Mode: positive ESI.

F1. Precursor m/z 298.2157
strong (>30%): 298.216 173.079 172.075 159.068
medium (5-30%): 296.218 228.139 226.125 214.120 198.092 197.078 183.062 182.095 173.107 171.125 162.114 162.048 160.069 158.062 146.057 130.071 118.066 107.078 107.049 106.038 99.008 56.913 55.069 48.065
Ion C20H28NO+, likely [M+H]+ of C20H27NO; structure open. A better scan would help confirm this. (p = 0.87). Retention time: 396 s.

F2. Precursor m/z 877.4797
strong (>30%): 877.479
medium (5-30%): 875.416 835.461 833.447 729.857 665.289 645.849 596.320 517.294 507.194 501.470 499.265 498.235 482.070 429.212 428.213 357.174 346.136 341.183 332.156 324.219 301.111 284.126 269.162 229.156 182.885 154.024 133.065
Ion formula probably C43H66N8NaO10+. Another ion of the same compound would help confirm this. (p = 0.75). Retention time: 252 s.

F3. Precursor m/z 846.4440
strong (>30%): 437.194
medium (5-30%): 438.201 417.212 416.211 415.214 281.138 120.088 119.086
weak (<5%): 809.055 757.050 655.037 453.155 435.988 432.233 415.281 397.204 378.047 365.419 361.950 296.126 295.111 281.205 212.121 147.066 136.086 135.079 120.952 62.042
Ion formula probably C48H64NO12+. Another ion of the same compound would help confirm this. (p = 0.72). Retention time: 370 s.

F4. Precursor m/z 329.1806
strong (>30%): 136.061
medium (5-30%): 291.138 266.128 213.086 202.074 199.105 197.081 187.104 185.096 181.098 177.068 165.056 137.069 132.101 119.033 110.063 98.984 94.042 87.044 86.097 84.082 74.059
Fragments with one fitting formula: 87.044 C4H7O2+, 86.097 C5H12N+, 74.059 C3H8NO+. Retention time: 31 s.

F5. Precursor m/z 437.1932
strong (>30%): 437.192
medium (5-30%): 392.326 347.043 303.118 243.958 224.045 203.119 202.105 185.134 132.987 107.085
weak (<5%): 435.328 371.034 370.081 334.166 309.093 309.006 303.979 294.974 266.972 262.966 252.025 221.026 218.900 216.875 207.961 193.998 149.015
Composition C24H30NaO6+; not identified further. Another ion of the same compound would help confirm this. Retention time: 367 s.

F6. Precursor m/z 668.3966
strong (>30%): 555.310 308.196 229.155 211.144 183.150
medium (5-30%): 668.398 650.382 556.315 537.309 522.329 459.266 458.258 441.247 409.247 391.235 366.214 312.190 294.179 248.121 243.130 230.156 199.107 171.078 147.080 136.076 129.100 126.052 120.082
[M+H]+ of C31H53N7O9; a weak lead is CCC(C)C(N)C(=O)N1CCCC1C(=O)N1CCCC1C(=O)NC(CC(C)C)C(=O)NC(C(=O)NC(CCC(N)=O)C(=O)O)C(C)O or something close to it. Likely class: Polypeptides. (p = 0.52). Retention time: 205 s.
Possible structures for C31H53N7O9 [M+H]+ (probability): 0.37 CCC(C)C(N)C(=O)N1CCCC1C(=O)N1CCCC1C(=O)NC(CC(C)C)C(=O)NC(C(=O)NC(CCC(N)=O)C(=O)O)C(C)O; 0.03 CCC(C)C(N)C(=O)N1CCCC1C(=O)N1CCCC1C(=O)NC(C(=O)NC(C(=O)NC(CCC(N)=O)C(=O)O)C(C)O)C(C)CC (in silico); 0.60 none of these

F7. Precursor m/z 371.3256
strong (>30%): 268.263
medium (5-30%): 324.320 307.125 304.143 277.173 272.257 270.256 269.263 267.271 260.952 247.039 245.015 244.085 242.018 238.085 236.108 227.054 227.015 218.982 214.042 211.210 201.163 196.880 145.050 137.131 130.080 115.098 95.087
Composition C21H43N2O3+; not identified further. A better scan would help confirm this. Much of the strong signal is not assigned to this ion. Retention time: 366 s.

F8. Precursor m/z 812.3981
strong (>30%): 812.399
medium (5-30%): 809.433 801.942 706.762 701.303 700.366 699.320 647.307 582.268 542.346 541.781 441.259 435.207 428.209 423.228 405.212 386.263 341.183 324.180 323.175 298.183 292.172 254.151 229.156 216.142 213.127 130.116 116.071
Ion formula probably C41H55N7NaO9+. Another ion of the same compound would help confirm this. (p = 0.64). Retention time: 251 s.

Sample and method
Sample origin: Pseudomonas aeruginosa
Instrument: maXis
Study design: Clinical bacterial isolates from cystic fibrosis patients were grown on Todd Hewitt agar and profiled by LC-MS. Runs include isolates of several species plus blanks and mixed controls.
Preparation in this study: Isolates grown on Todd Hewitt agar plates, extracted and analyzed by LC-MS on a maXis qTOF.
Medium: Todd Hewitt agar
Material: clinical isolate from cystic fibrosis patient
Project: CF Strains Todd Hewitt Agar
